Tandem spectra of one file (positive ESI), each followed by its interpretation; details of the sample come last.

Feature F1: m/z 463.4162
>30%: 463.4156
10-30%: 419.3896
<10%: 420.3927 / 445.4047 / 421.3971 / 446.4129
Mass differences fit H2O to 445.4047. Tentative formulas, best first: C30H55O3+ (score 0.88, explains 66%). The first would be C30H54O3 as [M+H]+. If C30H55O3+: main product ions: 445.4047 C30H53O2+, 419.3896 C28H51O2+. RT 11.0 min.

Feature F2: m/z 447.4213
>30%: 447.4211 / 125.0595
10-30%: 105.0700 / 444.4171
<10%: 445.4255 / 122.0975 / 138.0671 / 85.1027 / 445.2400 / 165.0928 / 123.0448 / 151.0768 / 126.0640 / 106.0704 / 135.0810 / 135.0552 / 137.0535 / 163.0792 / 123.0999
Low-mass fragments fit 123.0448 C7H7O2+, 105.0700 C8H9+. RT 11.0 min.

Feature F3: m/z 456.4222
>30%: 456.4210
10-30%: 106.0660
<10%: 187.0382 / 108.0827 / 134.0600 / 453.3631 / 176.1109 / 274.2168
Best ion formula, uncertain: C31H54NO+. This ion alone may not settle the call. Estimated probability 0.68. RT 11.1 min.
Peaks: 456.4210: C31H54NO+ (precursor); 274.2168: C18H28NO+ (C13H26 lost); 134.0600: C8H8NO+; 106.0660: C7H8N+

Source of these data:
Source given for the study: food metagenome
Acquired on: maXis
Run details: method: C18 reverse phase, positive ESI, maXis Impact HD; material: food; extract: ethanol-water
Data set: GFOP - Food - Plate1-26;28
Keywords: Food, Global FoodOmics, GFOP, Beverage
